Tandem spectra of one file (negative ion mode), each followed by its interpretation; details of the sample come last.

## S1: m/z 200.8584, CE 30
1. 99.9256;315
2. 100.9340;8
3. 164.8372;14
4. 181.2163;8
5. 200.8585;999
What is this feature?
Reads as inorganic or metal-containing ion. Eluted at 6.9 min.

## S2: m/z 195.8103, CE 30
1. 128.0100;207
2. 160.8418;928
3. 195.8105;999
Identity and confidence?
Reads as inorganic or metal-containing ion. A better scan would help confirm this. Eluted at 6.9 min.

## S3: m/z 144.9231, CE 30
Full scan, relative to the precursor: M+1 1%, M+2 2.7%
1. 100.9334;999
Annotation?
Reads as inorganic or metal-containing ion. A better scan would help confirm this. Eluted at 6.9 min.

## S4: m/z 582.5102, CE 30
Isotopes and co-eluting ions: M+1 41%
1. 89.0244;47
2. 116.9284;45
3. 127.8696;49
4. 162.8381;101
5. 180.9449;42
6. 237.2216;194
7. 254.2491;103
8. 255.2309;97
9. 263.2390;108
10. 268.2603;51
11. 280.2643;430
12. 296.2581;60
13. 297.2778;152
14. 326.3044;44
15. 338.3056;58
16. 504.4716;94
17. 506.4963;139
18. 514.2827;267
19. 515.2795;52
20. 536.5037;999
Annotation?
Mass differences fit CH2O2 to 536.5037. Composition C35H68NO5-; not identified further. Likely class: Sphingolipids. A better scan would help confirm this. Eluted at 6.9 min.

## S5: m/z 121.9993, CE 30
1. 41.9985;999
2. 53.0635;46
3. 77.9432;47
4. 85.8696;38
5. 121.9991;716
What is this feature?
Ion formula probably C4N3O2-. A better scan would help confirm this. Eluted at 6.9 min.

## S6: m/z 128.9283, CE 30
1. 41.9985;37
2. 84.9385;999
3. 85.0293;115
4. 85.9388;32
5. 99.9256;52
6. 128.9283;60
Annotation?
Reads as inorganic or metal-containing ion. Eluted at 7.0 min.

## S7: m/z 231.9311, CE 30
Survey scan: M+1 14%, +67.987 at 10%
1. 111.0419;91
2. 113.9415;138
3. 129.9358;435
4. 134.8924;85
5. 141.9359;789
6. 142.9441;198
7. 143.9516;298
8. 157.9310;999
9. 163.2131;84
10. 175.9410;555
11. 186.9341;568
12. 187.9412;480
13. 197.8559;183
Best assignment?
Reads as inorganic or metal-containing ion. Eluted at 7.0 min.

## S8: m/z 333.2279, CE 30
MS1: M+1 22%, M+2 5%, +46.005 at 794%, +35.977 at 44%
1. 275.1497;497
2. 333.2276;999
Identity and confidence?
Composition C17H33O6-; not identified further. A better scan would help confirm this. Eluted at 7.0 min.

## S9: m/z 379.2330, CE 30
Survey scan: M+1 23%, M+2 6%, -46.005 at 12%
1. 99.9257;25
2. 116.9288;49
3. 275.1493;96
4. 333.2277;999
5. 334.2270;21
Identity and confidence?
Mass differences fit CH2O2 to 333.2277. Ion formula probably C18H35O8-. Another ion of the same compound would help confirm this. Eluted at 7.0 min.

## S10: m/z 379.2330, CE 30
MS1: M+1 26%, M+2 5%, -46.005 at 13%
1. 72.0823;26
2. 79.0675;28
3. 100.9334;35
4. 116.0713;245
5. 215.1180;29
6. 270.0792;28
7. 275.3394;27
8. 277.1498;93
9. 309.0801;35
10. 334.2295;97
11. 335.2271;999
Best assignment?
Ion formula probably C18H35O8-. Another ion of the same compound would help confirm this. Much of the strong signal is not assigned to this ion. Eluted at 7.0 min.

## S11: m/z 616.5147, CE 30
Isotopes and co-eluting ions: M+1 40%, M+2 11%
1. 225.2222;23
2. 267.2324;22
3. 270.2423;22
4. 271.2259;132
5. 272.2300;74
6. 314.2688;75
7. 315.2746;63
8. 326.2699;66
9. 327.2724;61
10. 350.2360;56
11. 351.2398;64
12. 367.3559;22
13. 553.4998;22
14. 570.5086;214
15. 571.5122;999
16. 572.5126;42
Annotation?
Mass differences fit CH2O2 to 570.5086. Composition C35H70NO7-; not identified further. Much of the strong signal is not assigned to this ion. Eluted at 7.0 min.

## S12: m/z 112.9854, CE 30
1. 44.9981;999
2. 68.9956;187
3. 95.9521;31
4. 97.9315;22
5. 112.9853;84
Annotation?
Mass differences fit CO2 to 68.9956. Ion formula probably C2F3O2-. Much of the strong signal is not assigned to this ion. Eluted at 7.0 min.

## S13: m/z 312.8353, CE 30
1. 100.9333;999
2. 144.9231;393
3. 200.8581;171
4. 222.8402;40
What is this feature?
Reads as inorganic or metal-containing ion. Eluted at 7.0 min.

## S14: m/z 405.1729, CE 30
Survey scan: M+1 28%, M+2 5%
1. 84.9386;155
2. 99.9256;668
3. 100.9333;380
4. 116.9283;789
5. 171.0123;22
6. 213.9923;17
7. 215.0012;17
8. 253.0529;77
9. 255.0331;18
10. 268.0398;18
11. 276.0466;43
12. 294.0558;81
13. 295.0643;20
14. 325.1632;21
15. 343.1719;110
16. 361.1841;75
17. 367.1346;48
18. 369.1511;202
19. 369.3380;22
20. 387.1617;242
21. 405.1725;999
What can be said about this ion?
Mass differences fit H2O to 387.1617, 2 H2O to 369.1511. Formula: undetermined. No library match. Eluted at 7.0 min.

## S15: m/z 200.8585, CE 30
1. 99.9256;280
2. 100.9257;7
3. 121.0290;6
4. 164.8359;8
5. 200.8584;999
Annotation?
Reads as inorganic or metal-containing ion. Eluted at 7.0 min.

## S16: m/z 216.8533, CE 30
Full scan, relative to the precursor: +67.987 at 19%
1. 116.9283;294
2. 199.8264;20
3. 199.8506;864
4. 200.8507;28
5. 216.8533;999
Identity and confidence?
Reads as inorganic or metal-containing ion. Eluted at 7.0 min.

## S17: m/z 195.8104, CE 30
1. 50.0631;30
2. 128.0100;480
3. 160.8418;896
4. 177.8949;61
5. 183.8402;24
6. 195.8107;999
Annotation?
Reads as inorganic or metal-containing ion. A better scan would help confirm this. Eluted at 7.0 min.

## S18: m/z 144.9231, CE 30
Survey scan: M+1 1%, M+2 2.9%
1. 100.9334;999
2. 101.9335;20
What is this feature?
Reads as inorganic or metal-containing ion. A better scan would help confirm this. Eluted at 7.0 min.

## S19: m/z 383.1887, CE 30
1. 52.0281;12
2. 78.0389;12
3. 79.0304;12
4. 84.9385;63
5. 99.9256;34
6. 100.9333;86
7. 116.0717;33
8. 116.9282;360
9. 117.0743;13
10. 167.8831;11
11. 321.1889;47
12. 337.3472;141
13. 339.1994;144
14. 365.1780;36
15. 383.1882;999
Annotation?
Mass differences fit CO2 to 339.1994. Formula: undetermined. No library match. The spectrum may be mixed. Eluted at 7.0 min.

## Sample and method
Species: Mus musculus
Mass spectrometer: Thermo Orbitrap Exploris 120
Sample: strain: C57BL/6J; extract: 80% methanol-water; material: ileal contents; dose: 0 mg/kg; treatment: saline control (gavage); time: 8 weeks
Project: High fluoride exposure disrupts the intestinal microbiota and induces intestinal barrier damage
